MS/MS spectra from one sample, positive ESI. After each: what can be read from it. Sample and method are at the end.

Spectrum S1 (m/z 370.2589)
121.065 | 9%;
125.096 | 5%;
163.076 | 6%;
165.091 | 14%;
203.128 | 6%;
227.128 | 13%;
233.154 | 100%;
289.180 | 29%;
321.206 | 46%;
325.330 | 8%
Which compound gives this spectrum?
C20H36NO5+; most likely C20H32O5 as [M+NH4]+. No structure assigned. (p = 0.94). It comes off at 634 s.
Peak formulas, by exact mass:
- 121.065 = C8H9O+
- 125.096 = C8H13O+
- 163.076 = C10H11O2+
- 165.091 = C10H13O2+
- 203.128 = C10H19O4+
- 227.128 = C12H19O4+
- 289.180 = C18H25O3+ (loss of C2H11NO2)
- 321.206 = C19H29O4+ (loss of CH7NO)

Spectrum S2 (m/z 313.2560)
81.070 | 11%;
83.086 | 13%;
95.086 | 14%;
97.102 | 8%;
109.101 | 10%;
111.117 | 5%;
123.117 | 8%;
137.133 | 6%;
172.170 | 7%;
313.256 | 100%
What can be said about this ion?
Ion formula probably C19H37OS+. (p = 0.85). It comes off at 663 s.
Peak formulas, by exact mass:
- 81.070 = C6H9+
- 83.086 = C6H11+
- 95.086 = C7H11+
- 97.102 = C7H13+
- 109.101 = C8H13+
- 111.117 = C8H15+
- 123.117 = C9H15+
- 137.133 = C10H17+
- 313.256 = C19H37OS+ precursor

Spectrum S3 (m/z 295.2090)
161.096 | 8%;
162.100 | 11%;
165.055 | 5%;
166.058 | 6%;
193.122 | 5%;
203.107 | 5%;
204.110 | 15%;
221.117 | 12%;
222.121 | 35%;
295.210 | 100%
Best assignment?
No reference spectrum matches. No formula scored well. It comes off at 615 s.

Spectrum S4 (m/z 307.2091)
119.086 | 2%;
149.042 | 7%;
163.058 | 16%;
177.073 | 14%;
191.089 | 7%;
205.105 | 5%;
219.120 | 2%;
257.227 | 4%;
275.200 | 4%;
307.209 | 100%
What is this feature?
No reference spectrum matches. Ranked ion formulas (unconfirmed): C19H31OS+ (91% of fragment height). If C19H31OS+: fragments: 257.227 C19H29+, 219.120 C14H19S+, 205.105 C13H17S+, 191.089 C12H15S+, 177.073 C11H13S+, 163.058 C10H11S+, 149.042 C9H9S+, 119.086 C9H11+. It comes off at 641 s.

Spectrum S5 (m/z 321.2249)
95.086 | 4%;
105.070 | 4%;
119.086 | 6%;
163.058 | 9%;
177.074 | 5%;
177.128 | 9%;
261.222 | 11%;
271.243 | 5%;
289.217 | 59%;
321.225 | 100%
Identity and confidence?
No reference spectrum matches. No formula scored well. By mass alone: 119.086 C9H11+, 105.070 C8H9+, 95.086 C7H11+. It comes off at 653 s.

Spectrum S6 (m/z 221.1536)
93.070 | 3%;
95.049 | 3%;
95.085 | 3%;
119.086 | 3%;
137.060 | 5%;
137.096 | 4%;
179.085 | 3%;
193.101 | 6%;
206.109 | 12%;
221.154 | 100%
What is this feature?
Composition C14H21O2+; not identified further. (p = 0.96). It comes off at 649 s.
Peak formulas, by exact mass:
- 93.070 = C7H9+
- 95.049 = C6H7O+
- 95.085 = C7H11+
- 119.086 = C9H11+
- 137.060 = C8H9O2+ (loss of C6H12)
- 137.096 = C9H13O+ (loss of C5H8O)
- 221.154 = C14H21O2+ precursor
Ranked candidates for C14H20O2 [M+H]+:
- Hexyl phenylacetate, CCCCCCOC(=O)Cc1ccccc1, p=0.27
- 6,6,10-trimethylundeca-3,8,10-triene-2,7-dione, C=C(C)C=CC(=O)C(C)(C)CC=CC(C)=O, p=0.03
- none of these, p=0.70

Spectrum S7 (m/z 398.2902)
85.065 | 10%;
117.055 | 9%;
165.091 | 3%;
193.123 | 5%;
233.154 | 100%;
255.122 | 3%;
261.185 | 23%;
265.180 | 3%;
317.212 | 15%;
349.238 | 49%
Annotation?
Ion formula probably C22H40NO5+. Some main peaks are unassigned, so the spectrum may be mixed. It comes off at 653 s.

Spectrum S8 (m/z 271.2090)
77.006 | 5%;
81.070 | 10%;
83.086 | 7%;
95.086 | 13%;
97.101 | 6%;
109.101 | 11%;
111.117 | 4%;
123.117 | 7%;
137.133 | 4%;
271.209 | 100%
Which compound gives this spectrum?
C16H31OS+; most likely C16H30OS as [M+H]+. No structure assigned. (p = 0.88). It comes off at 630 s.
Peak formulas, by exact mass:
- 77.006 = C2H5OS+
- 81.070 = C6H9+
- 83.086 = C6H11+
- 95.086 = C7H11+
- 97.101 = C7H13+
- 109.101 = C8H13+
- 111.117 = C8H15+
- 123.117 = C9H15+
- 137.133 = C10H17+
- 271.209 = C16H31OS+ precursor

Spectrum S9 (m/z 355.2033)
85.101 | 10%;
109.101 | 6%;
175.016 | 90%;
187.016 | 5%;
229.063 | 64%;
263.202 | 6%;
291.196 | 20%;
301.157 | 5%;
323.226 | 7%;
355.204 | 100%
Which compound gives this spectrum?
C19H32O4P+; most likely C19H31O4P as [M+H]+. No structure assigned. Likely class: Organic phosphoric acids and derivatives. A better scan would help confirm this. (p = 0.86). It comes off at 640 s.
Peak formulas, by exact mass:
- 85.101 = C6H13+
- 109.101 = C8H13+
- 175.016 = C6H8O4P+
- 187.016 = C7H8O4P+
- 229.063 = C10H14O4P+
- 301.157 = C15H26O4P+ (loss of C4H6)
- 355.204 = C19H32O4P+ precursor

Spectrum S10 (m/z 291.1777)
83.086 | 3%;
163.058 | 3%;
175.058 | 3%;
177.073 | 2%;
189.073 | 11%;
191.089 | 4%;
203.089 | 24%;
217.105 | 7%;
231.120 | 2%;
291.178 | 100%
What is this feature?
Ion formula probably C18H27OS+. (p = 0.90). It comes off at 610 s.
Peak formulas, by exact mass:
- 83.086 = C6H11+
- 163.058 = C10H11S+
- 175.058 = C11H11S+
- 177.073 = C11H13S+
- 189.073 = C12H13S+
- 191.089 = C12H15S+
- 203.089 = C13H15S+ (loss of C5H12O)
- 217.105 = C14H17S+ (loss of C4H10O)
- 231.120 = C15H19S+ (loss of C3H8O)
- 291.178 = C18H27OS+ precursor

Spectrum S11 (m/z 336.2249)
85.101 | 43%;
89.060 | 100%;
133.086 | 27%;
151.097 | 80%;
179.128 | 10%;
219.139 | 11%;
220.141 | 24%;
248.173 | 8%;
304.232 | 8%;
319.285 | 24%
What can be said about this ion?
C20H31O4+; most likely C20H30O4 as [M+H]+. No structure assigned. The selected precursor is its M+1 isotope peak. (p = 0.78). It comes off at 650 s.

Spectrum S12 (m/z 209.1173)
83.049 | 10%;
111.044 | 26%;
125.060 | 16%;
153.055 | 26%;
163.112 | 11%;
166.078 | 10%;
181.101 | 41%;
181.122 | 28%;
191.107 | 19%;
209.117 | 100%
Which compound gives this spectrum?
C12H17O3+; most likely C12H16O3 as [M+H]+. No structure assigned. (p = 0.79). It comes off at 601 s.
Peak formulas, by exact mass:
- 83.049 = C5H7O+
- 111.044 = C6H7O2+ (loss of C6H10O)
- 125.060 = C7H9O2+ (loss of C5H8O)
- 153.055 = C8H9O3+ (loss of C4H8)
- 163.112 = C11H15O+ (loss of CH2O2)
- 181.122 = C11H17O2+ (loss of CO)
- 191.107 = C12H15O2+ (loss of H2O)
- 209.117 = C12H17O3+ precursor

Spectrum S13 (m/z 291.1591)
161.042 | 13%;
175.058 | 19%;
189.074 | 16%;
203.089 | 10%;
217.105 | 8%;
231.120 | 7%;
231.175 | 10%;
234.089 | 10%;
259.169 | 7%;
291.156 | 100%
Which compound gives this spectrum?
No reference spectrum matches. No formula scored well. It comes off at 626 s.

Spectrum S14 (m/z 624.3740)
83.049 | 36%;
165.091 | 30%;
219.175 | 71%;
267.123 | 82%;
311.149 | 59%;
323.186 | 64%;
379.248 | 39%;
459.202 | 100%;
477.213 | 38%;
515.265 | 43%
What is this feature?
C33H54NO10+; most likely C33H50O10 as [M+NH4]+. No structure assigned. (p = 0.91). It comes off at 606 s.
Peak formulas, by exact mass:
- 83.049 = C5H7O+
- 165.091 = C10H13O2+
- 219.175 = C15H23O+
- 267.123 = C14H19O5+
- 311.149 = C16H23O6+
- 323.186 = C18H27O5+
- 379.248 = C22H35O5+

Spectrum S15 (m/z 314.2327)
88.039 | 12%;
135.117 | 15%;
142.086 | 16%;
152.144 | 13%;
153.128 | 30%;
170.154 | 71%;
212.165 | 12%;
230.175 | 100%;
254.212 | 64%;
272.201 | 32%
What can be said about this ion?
Ion formula probably C17H32NO4+. (p = 0.90). It comes off at 601 s.
Peak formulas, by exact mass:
- 88.039 = C3H6NO2+
- 135.117 = C10H15+
- 142.086 = C7H12NO2+
- 152.144 = C10H18N+
- 153.128 = C10H17O+
- 170.154 = C10H20NO+
- 212.165 = C12H22NO2+
- 230.175 = C12H24NO3+ (loss of C5H8O)
- 254.212 = C15H28NO2+ (loss of C2H4O2)

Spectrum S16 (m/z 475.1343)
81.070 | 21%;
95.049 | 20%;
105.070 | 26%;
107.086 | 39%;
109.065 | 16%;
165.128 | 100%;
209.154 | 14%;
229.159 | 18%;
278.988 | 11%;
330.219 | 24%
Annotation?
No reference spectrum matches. Ranked ion formulas (unconfirmed): C22H23N2O10+ (83% of fragment height). By mass alone: 165.128 C11H17O+, 109.065 C7H9O+, 107.086 C8H11+, 105.070 C8H9+, 95.049 C6H7O+, 81.070 C6H9+. It comes off at 652 s.

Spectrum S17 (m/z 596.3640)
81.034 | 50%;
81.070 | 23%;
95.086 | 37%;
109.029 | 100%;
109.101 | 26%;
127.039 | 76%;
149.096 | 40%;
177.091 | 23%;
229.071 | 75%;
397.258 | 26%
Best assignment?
Ion formula probably C28H54NO12+. This spectrum alone may not be enough to confirm it. (p = 0.70). It comes off at 627 s.
Peak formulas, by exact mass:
- 81.034 = C5H5O+
- 81.070 = C6H9+
- 95.086 = C7H11+
- 109.029 = C6H5O2+
- 109.101 = C8H13+
- 127.039 = C6H7O3+
- 149.096 = C10H13O+
- 177.091 = C11H13O2+
- 229.071 = C10H13O6+

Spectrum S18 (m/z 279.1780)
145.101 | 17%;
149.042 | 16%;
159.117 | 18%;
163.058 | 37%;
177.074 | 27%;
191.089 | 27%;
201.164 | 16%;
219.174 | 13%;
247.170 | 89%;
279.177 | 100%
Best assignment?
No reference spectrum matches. No formula scored well. By mass alone: 159.117 C12H15+, 145.101 C11H13+. It comes off at 616 s.

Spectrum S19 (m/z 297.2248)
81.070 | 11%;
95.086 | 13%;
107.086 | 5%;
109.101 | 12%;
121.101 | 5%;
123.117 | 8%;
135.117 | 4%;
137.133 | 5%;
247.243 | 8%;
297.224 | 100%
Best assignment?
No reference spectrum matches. Ranked ion formulas (unconfirmed): C18H33OS+ (89% of fragment height). By mass alone: 137.133 C10H17+, 135.117 C10H15+, 123.117 C9H15+, 121.101 C9H13+, 109.101 C8H13+, 107.086 C8H11+, 95.086 C7H11+, 81.070 C6H9+. It comes off at 650 s.

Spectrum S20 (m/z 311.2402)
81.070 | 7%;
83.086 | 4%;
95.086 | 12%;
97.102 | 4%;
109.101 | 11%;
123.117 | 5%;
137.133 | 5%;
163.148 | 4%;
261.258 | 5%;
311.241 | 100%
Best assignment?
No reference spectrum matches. Ranked ion formulas (unconfirmed): C19H35OS+ (100% of fragment height). By mass alone: 163.148 C12H19+, 137.133 C10H17+, 123.117 C9H15+, 109.101 C8H13+, 97.102 C7H13+, 95.086 C7H11+, 83.086 C6H11+, 81.070 C6H9+. It comes off at 657 s.

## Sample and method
Source given for the study: Ocean Environmental Samples
Acquired on: Q Exactive
Method: Q Exactive LC-MS
Dataset: 220420 PlumesBlooms EnvMetabOrbi
